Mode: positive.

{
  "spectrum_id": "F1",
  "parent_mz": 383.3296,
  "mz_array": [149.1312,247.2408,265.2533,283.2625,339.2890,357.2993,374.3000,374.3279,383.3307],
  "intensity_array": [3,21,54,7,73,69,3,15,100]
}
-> Tentative composition C27H43O+. The call may need more than this one scan. It comes off at 2.9 min.

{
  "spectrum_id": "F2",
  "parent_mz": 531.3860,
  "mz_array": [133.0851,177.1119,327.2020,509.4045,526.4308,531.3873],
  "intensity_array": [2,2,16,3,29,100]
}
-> The ion is C27H56NaO8+. This ion alone may not settle the call. It comes off at 2.0 min.

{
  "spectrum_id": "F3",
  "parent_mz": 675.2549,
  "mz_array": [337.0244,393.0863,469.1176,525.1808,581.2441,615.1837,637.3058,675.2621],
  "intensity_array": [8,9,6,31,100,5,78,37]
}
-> Tentative composition C33H50KO8P2+. It comes off at 2.8 min.

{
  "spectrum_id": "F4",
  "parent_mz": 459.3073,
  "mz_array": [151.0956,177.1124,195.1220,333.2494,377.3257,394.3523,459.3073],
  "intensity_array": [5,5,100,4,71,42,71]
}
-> Tentative composition C23H48KO6+. This ion alone may not settle the call. It comes off at 2.1 min.
Peak assignments: 151.0956 C6H15O4+ | 195.1220 C8H19O5+ | 377.3257 C21H45O5+ | 459.3073 precursor

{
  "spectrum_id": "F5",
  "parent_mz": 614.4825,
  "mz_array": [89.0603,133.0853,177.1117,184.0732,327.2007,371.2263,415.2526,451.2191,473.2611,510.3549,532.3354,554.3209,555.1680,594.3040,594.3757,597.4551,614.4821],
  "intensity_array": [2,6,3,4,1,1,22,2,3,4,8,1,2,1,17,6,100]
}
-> Ion C31H68NO10+, likely [M+NH4]+ of C31H64O10; structure open. It comes off at 2.0 min.
Ranked candidates for C31H64O10 [M+NH4]+: CCCCCCCCCCCCCOCCOCCOCCOCCOCCOCCOCCOCCOCCO 0.17 | CC(C)CCCCCCCCCCOCCOCCOCCOCCOCCOCCOCCOCCOCCO 0.07 | CCCCCCCCCCCC(C)OCCOCCOCCOCCOCCOCCOCCOCCOCCO (in silico) 0.06 | other 0.70
Peak assignments: 89.0603 C4H9O2+ | 133.0853 C6H13O3+ | 177.1117 C8H17O4+ | 184.0732 C9H12O4+• | 327.2007 C14H31O8+ | 371.2263 C16H35O9+ | 415.2526 C18H39O10+ | 597.4551 C31H65O10+ | 614.4821 precursor

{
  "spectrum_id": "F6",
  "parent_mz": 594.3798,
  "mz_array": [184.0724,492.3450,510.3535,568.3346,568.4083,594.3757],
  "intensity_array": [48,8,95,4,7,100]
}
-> Tentatively the lipid PC 21:1;O (C29H56NO9P, [M+H]+). It comes off at 2.0 min.
Peak assignments: 184.0724 C5H15NO4P+ | 492.3450 C25H51NO6P+ | 510.3535 C25H53NO7P+ | 594.3757 precursor

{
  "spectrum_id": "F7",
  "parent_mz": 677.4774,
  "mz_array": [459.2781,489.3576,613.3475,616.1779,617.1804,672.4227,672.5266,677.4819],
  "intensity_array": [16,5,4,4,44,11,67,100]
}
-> Tentative composition C34H70NaO11+. This ion alone may not settle the call. Some main peaks are unassigned, so the spectrum may be mixed. It comes off at 2.2 min.

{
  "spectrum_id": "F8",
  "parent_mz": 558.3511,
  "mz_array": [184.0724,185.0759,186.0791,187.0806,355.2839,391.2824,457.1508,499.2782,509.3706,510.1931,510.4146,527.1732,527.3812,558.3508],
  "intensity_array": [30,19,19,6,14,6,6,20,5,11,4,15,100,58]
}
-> Tentative composition C27H54NNaO7P+. This ion alone may not settle the call. It comes off at 2.2 min.

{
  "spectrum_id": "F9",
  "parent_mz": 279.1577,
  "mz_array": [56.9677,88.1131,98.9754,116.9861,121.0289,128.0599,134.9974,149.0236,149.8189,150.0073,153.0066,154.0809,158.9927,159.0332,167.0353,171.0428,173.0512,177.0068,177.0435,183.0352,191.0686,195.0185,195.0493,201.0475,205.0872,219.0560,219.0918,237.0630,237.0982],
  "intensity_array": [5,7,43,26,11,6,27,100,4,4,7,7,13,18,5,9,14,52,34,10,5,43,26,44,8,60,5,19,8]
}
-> Tentative composition C16H23O4+. This scan alone may not settle the call. Some main peaks are unassigned, so the spectrum may be mixed. It comes off at 3.0 min.

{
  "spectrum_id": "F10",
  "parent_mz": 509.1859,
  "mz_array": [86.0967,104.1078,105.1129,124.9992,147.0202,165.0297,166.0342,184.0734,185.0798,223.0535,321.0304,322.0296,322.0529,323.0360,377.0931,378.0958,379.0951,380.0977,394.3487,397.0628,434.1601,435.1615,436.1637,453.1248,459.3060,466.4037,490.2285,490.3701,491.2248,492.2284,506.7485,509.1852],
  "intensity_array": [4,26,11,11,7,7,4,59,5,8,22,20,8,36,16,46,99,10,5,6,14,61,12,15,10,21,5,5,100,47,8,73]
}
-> Precursor loses C4H8 to 453.1248. By mass alone: 104.1078 C5H14NO+. Often a marker: 104.1078 (choline); isomers are possible. No confident formula. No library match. It comes off at 2.1 min.

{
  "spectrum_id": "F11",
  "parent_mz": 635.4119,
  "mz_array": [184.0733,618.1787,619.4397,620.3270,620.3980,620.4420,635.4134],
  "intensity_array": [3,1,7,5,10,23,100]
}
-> Tentative composition C31H64KO10+. This ion alone may not settle the call. It comes off at 1.9 min.

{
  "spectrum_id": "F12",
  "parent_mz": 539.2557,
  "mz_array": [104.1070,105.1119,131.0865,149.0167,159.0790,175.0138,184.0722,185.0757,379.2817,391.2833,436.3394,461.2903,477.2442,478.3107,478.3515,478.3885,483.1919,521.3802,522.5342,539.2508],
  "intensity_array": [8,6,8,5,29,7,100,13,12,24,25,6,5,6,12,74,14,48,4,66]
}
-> Precursor loses C4H8 to 483.1919. By mass alone: 131.0865 C10H11+, 104.1070 C5H14NO+. No confident formula. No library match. It comes off at 3.0 min.

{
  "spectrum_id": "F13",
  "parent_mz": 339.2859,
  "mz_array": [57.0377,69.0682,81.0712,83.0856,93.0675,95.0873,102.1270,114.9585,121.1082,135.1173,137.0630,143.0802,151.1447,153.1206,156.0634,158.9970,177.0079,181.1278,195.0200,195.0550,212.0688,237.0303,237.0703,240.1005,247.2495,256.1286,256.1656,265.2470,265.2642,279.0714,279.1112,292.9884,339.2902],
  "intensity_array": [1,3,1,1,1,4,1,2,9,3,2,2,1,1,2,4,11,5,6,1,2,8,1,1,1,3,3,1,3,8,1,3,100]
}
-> By mass alone: 135.1173 C10H15+, 102.1270 C6H16N+, 83.0856 C6H11+. No confident formula. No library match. It comes off at 2.9 min.

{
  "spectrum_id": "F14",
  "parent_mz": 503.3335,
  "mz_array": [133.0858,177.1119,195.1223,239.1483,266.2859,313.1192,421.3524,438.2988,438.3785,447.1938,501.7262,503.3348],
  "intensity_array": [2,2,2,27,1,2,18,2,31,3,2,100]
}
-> Ion C25H52KO7+, likely [M+K]+ of C25H52O7; structure open. This ion alone may not settle the call. It comes off at 2.1 min.
Peak assignments: 195.1223 C8H19O5+ | 239.1483 C10H23O6+ | 421.3524 C23H49O6+ | 503.3348 precursor

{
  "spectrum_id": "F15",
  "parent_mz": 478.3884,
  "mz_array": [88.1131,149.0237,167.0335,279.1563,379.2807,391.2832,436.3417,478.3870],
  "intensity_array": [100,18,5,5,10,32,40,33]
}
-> Tentative composition C29H52NO4+. It comes off at 3.0 min.
Peak assignments: 88.1131 C5H14N+ | 149.0237 C8H5O3+ | 167.0335 C8H7O4+ | 391.2832 C24H39O4+ | 436.3417 C26H46NO4+ | 478.3870 precursor

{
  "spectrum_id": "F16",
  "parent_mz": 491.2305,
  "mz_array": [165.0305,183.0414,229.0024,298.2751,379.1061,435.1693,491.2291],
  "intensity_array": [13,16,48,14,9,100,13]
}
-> Tentative composition C23H41O7P2+. Likely class: Benzene and substituted derivatives. It comes off at 1.9 min.
Peak assignments: 165.0305 C5H10O4P+ | 229.0024 C5H11O6P2+ | 379.1061 C15H25O7P2+ | 435.1693 C19H33O7P2+ | 491.2291 precursor

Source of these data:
Organism or sample type: Mus musculus
Study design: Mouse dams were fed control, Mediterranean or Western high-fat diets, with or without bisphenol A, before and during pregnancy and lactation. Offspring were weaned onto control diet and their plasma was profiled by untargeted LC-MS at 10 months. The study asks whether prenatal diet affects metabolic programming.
Preparation in this study: Plasma from 10-month-old offspring analysed by untargeted QTOF LC-MS; pooled plasma, experiment pool and lipid standard runs included.
Sample metadata: material: plasma; treatment: maternal Mediterranean diet plus BPA; time: 10 months
Dataset: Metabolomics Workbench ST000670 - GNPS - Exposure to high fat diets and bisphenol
Tags: Metabolomics Workbench, ST000670, MS analysis
